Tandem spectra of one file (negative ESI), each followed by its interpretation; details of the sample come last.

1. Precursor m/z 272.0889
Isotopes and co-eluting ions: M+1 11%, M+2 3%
248.2355	9
214.0481	52	C9H10O6-•
210.0877	21	C9H12N3O3-
162.1854	7
152.9950	9
146.8272	7
145.0616	7	C5H9N2O3-
143.0451	100	C5H7N2O3-
140.0106	26	C4H2N3O3-
128.0341	55
99.0552	11
96.9683	13
94.9238	20
87.9015	7
79.9733	6
78.9577	22
74.0233	15
54.0661	7
Interpretation: Ion formula probably C10H14N3O6-. Class: Carboxylic acids and derivatives. Eluted at 0.2 min. CE 32.5.

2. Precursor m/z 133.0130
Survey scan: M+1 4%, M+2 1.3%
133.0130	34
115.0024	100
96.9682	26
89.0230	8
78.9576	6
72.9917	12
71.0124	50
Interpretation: Neutral losses: H2O to 115.0024, C2H4O2 to 72.9917. Eluted at 0.2 min. CE 32.5.

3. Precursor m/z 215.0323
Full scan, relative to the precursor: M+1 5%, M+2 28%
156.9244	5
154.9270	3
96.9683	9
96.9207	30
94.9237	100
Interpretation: Reads as inorganic or metal-containing ion. Eluted at 0.2 min. CE 32.5.

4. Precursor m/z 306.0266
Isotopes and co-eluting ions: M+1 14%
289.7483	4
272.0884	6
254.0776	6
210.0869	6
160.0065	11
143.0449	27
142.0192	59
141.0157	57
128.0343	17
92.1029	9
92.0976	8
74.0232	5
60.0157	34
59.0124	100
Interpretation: No confident match or formula. Eluted at 0.3 min. CE 32.5.

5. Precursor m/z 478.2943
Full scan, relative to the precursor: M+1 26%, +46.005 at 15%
430.8408	6
282.8328	7
281.2482	100	C18H33O2-
154.0562	5
Interpretation: Likely the lipid LPE 18:1 (C23H46NO7P, [M-H]-). Eluted at 2.3 min. CE 32.5.

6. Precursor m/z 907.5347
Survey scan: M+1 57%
907.5393	46	precursor
595.9691	52
281.2488	65	C18H33O2-
241.0116	100	C6H10O8P-
200.8312	40
191.0715	41	C11H11O3-
92.0998	45
69.9263	34
Interpretation: Likely the lipid PI 40:7 (C49H81O13P, [M-H]-). Eluted at 2.9 min. CE 32.5.

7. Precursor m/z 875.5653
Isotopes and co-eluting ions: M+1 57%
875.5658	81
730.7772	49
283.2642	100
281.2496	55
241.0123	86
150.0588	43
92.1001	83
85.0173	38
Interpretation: Likely the lipid PI 37:2 (C46H85O13P, [M-H]-). Eluted at 3.1 min. CE 32.5.

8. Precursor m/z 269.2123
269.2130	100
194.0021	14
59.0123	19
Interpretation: Ion formula probably C16H29O3-. This scan alone may not settle the call. The spectrum may be mixed. Eluted at 3.1 min. CE 32.5.

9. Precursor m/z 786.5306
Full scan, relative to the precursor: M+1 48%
734.2715	19
597.1310	18
583.6625	19
549.0313	17
417.3233	20	C26H43NO3-•
288.2339	22	C19H30NO-
283.2635	92	C18H35O2-
281.2482	100	C18H33O2-
279.2347	29
188.8936	17
152.9949	63	C3H6O5P-
92.1027	56
83.0958	16
78.9576	30
Interpretation: Ion formula probably C42H77NO10P-. Class: Glycerophospholipids. Eluted at 3.2 min. CE 32.5.

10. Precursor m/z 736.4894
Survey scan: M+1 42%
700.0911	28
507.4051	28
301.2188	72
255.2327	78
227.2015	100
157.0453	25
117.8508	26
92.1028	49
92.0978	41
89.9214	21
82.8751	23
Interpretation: The ion is C39H72NNaO8P-. This ion alone may not settle the call. Eluted at 3.2 min. CE 32.5.

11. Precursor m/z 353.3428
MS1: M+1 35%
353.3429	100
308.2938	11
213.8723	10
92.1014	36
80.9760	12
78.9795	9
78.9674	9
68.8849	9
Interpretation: Ion formula probably C23H45O2-. Eluted at 3.2 min. CE 32.5.

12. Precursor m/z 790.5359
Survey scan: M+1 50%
716.5735	7
480.3131	5
329.2490	7	C22H33O2-
327.2332	64	C22H31O2-
283.2669	100
283.2421	19	C21H31-
281.2496	21
255.2329	44	C16H31O2-
253.2171	75	C16H29O2-
229.1961	7	C17H25-
227.2014	12	C14H27O2-
216.1684	4
196.0374	6	C5H11NO5P-
168.0419	8
140.0106	15	C6H4O4-•
92.0981	7
78.9575	21
59.0123	17
Interpretation: Ion formula probably C45H77NO8P-. Class: Glycerophospholipids. Eluted at 3.3 min. CE 32.5.

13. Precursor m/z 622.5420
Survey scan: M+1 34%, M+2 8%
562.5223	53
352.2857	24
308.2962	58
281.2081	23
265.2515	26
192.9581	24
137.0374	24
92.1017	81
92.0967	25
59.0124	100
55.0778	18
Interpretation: Ion formula probably C38H72NO5-. Eluted at 3.3 min. CE 32.5.

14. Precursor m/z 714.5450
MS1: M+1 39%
675.1811	9
502.8936	10
397.1776	8
281.2489	100	C18H33O2-
279.2324	18	C18H31O2-
267.2340	35
253.2179	48	C16H29O2-
243.9498	7
140.0106	12	C6H4O4-•
78.9577	12
55.0371	6
Interpretation: Ion C40H77NO7P-, likely [M-H]- of C40H78NO7P; structure open. Class: Glycerophospholipids. Eluted at 3.4 min. CE 32.5.

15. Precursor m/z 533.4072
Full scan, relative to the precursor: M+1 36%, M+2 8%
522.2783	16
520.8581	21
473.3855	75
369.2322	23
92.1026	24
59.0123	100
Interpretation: Neutral losses: C2H4O2 to 473.3855. Candidate ion formulas, none certain: C30H53N4O4- (51% of fragment height). Eluted at 4.0 min. CE 32.5.

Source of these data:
Source: Homo sapiens
Acquired on: Thermo Q Exactive Orbitrap
Sample: method: negative ion mode, C18 reversed phase; strain: A375; extract: methanol; material: melanoma cells; chromatography: Reversed phase; Phenomenex Kinetex C18 (30 x 2.1mm,1.7 um)
Dataset: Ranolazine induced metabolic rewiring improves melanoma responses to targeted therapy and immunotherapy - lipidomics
